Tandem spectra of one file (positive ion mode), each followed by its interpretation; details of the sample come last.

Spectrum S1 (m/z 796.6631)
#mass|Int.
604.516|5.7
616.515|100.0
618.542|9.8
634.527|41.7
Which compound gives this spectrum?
C47H90NO8+; most likely C47H89NO8 as [M+H]+. No structure assigned. Likely class: Sphingolipids. A better scan would help confirm this. tR 1423 s.
Peaks: 616.515 C35H70NO7+

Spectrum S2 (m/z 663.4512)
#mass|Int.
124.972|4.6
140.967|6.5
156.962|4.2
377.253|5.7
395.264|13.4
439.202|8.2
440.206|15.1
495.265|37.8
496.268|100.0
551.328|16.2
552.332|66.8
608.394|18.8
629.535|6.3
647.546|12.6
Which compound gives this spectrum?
[M+H]+ of C42H63O4P; best candidate, uncertain: Tris(2,4-di-tert-butylphenyl)phosphate, CC(C)(C)c1ccc(OP(=O)(Oc2ccc(C(C)(C)C)cc2C(C)(C)C)Oc2ccc(C(C)(C)C)cc2C(C)(C)C)c(C(C)(C)C)c1. Much of the strong signal is not assigned to this ion. tR 1424 s.

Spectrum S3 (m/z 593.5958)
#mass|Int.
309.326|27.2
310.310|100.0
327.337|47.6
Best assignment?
Likely CCCCCCCCCCCCCCCCCC(=O)NCCNC(=O)CCCCCCCCCCCCCCCCC or a close isomer (C38H76N2O2, [M+H]+). Likely class: Fatty Acyls. tR 1432 s.
Peaks: 309.326 C20H41N2+; 310.310 C20H40NO+; 327.337 C20H43N2O+
Chance of each structure for C38H76N2O2 [M+H]+: CCCCCCCCCCCCCCCCCC(=O)NCCNC(=O)CCCCCCCCCCCCCCCCC: 0.75; other: 0.25

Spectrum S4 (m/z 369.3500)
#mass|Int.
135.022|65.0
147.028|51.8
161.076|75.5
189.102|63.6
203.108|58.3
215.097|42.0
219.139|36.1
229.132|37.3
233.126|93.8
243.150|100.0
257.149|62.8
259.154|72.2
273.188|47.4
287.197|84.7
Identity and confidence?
The ion is C27H45+. A better scan would help confirm this. Much of the strong signal is not assigned to this ion. tR 1435 s.

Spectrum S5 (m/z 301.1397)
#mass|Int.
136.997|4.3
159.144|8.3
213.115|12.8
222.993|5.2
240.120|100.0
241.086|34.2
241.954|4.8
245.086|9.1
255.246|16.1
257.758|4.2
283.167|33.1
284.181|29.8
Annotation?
Ion formula probably C16H22NaO4+. A better scan would help confirm this. tR 1440 s.

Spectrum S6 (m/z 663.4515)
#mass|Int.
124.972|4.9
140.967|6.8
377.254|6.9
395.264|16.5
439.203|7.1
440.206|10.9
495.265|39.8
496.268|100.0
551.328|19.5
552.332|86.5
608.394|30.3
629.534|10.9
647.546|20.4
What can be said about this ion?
[M+H]+ of C42H63O4P; best candidate, uncertain: Tris(2,4-di-tert-butylphenyl)phosphate, CC(C)(C)c1ccc(OP(=O)(Oc2ccc(C(C)(C)C)cc2C(C)(C)C)Oc2ccc(C(C)(C)C)cc2C(C)(C)C)c(C(C)(C)C)c1. tR 1440 s.

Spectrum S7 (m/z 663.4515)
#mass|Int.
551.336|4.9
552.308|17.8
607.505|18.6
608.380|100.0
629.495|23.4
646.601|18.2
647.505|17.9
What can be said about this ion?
The ion is C42H64O4P+. A better scan would help confirm this. Much of the strong signal is not assigned to this ion. tR 1441 s.

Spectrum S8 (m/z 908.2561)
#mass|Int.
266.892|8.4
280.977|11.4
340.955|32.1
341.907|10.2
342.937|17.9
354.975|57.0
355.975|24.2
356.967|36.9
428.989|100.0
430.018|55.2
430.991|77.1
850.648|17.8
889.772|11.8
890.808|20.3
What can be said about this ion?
Likely siloxane background ion. A better scan would help confirm this. tR 1445 s.

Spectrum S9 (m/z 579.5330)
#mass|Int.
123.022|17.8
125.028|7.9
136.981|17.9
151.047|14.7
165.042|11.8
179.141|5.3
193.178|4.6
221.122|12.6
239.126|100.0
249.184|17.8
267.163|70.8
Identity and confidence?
The ion is C37H71O4+. A better scan would help confirm this. tR 1448 s.

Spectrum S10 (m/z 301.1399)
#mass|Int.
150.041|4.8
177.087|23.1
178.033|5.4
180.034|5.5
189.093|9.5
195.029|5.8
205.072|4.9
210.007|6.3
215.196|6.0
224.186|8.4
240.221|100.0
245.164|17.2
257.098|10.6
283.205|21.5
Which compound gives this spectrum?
The ion is C16H22NaO4+. Another ion of the same compound would help confirm this. tR 1450 s.

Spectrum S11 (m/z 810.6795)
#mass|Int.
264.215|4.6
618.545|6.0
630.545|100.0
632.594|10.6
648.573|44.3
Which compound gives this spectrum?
The ion is C48H92NO8+. A better scan would help confirm this. tR 1451 s.

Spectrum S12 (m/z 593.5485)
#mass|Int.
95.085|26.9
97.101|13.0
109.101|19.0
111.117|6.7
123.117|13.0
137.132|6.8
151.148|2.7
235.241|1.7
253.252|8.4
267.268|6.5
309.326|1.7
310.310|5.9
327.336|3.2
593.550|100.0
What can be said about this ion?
Ion formula probably C38H73O4+. tR 1477 s.
Peaks: 95.085 C7H11+; 97.101 C7H13+; 109.101 C8H13+; 111.117 C8H15+; 123.117 C9H15+; 137.132 C10H17+; 151.148 C11H19+; 235.241 C17H31+; 253.252 C17H33O+; 267.268 C18H35O+; 593.550 C38H73O4+ precursor

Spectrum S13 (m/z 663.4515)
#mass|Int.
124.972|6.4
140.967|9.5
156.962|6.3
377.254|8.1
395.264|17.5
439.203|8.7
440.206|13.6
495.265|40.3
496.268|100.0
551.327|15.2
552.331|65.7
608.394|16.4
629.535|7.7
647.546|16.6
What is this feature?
[M+H]+ of C42H63O4P; best candidate, uncertain: Tris(2,4-di-tert-butylphenyl)phosphate, CC(C)(C)c1ccc(OP(=O)(Oc2ccc(C(C)(C)C)cc2C(C)(C)C)Oc2ccc(C(C)(C)C)cc2C(C)(C)C)c(C(C)(C)C)c1. Much of the strong signal is not assigned to this ion. tR 1485 s.

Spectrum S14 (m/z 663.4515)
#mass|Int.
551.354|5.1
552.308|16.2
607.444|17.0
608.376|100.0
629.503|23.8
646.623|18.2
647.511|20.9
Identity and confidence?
The ion is C42H64O4P+. A better scan would help confirm this. Much of the strong signal is not assigned to this ion. tR 1485 s.

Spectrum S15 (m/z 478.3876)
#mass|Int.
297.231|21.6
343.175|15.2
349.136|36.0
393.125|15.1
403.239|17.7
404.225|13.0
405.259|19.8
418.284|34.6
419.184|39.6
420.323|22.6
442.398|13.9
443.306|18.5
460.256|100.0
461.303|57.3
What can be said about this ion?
Ion formula probably C29H52NO4+. A better scan would help confirm this. Much of the strong signal is not assigned to this ion. tR 1487 s.

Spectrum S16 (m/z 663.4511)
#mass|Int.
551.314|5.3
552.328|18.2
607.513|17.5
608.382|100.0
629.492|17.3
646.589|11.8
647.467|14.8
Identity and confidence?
The ion is C42H64O4P+. A better scan would help confirm this. Much of the strong signal is not assigned to this ion. tR 1497 s.

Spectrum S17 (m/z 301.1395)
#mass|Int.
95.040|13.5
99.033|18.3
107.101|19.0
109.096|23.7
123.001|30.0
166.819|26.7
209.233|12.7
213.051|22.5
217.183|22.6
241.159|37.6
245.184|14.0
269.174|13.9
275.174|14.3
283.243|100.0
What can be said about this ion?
Ion formula probably C16H22NaO4+. Another ion of the same compound would help confirm this. tR 1502 s.

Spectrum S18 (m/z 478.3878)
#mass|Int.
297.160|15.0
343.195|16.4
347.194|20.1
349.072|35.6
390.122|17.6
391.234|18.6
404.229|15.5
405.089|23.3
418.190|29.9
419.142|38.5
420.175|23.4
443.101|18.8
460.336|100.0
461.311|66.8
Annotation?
Ion formula probably C29H52NO4+. Much of the strong signal is not assigned to this ion. tR 1513 s.

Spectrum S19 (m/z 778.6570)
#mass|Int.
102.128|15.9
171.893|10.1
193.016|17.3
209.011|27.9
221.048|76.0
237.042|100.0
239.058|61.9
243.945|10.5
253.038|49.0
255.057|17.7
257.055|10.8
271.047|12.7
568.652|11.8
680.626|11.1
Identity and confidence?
Low-mass fragments fit 102.128 C6H16N+. tR 1518 s.

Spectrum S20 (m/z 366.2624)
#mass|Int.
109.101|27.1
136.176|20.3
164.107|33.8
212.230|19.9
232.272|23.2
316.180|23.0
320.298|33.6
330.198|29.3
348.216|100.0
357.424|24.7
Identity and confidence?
Low-mass fragments fit 164.107 C10H14NO+, 109.101 C8H13+. tR 1520 s.

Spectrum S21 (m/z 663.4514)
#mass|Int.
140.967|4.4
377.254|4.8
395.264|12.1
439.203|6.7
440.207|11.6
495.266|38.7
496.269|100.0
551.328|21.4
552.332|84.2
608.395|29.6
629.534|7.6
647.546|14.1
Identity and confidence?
[M+H]+ of C42H63O4P; best candidate, uncertain: Tris(2,4-di-tert-butylphenyl)phosphate, CC(C)(C)c1ccc(OP(=O)(Oc2ccc(C(C)(C)C)cc2C(C)(C)C)Oc2ccc(C(C)(C)C)cc2C(C)(C)C)c(C(C)(C)C)c1. tR 1521 s.

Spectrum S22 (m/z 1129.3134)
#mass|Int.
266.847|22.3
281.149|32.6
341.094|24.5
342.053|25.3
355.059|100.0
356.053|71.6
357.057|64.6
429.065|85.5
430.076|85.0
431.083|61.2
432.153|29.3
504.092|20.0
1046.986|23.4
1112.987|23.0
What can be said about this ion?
Likely siloxane background ion. A better scan would help confirm this. tR 1527 s.

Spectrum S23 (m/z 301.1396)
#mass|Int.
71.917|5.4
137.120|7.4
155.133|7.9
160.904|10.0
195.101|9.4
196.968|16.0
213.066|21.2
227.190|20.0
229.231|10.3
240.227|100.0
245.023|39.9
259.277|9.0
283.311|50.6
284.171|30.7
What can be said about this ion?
The ion is C16H22NaO4+. Another ion of the same compound would help confirm this. tR 1533 s.

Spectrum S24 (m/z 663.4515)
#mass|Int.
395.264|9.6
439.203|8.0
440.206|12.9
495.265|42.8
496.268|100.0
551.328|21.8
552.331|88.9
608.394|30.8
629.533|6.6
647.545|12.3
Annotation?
[M+H]+ of C42H63O4P; best candidate, uncertain: Tris(2,4-di-tert-butylphenyl)phosphate, CC(C)(C)c1ccc(OP(=O)(Oc2ccc(C(C)(C)C)cc2C(C)(C)C)Oc2ccc(C(C)(C)C)cc2C(C)(C)C)c(C(C)(C)C)c1. tR 1538 s.

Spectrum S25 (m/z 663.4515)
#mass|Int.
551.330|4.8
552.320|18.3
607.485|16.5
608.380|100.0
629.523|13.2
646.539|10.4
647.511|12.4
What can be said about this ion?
The ion is C42H64O4P+. A better scan would help confirm this. Much of the strong signal is not assigned to this ion. tR 1539 s.

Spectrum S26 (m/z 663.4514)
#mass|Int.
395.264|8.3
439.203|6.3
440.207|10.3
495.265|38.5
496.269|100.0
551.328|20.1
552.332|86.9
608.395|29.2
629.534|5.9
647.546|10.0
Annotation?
[M+H]+ of C42H63O4P; best candidate, uncertain: Tris(2,4-di-tert-butylphenyl)phosphate, CC(C)(C)c1ccc(OP(=O)(Oc2ccc(C(C)(C)C)cc2C(C)(C)C)Oc2ccc(C(C)(C)C)cc2C(C)(C)C)c(C(C)(C)C)c1. tR 1556 s.

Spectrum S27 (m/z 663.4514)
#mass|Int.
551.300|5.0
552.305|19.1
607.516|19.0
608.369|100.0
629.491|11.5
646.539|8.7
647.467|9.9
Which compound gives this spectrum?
The ion is C42H64O4P+. A better scan would help confirm this. Much of the strong signal is not assigned to this ion. tR 1557 s.

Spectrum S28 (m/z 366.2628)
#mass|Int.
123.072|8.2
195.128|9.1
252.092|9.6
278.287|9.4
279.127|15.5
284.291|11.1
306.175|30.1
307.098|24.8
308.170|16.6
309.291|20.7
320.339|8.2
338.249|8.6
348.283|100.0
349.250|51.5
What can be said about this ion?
Ion formula probably C21H36NO4+. Much of the strong signal is not assigned to this ion. tR 1561 s.

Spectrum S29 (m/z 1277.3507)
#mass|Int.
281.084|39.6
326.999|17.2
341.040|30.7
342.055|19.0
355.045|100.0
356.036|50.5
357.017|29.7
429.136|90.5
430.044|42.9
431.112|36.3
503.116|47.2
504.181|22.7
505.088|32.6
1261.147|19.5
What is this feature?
Likely siloxane background ion. A better scan would help confirm this. tR 1563 s.

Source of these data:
Instrument: LTQ Velos ETD
Method: lipidomics LC-MS/MS positive mode
Run type: pooled QC
Project: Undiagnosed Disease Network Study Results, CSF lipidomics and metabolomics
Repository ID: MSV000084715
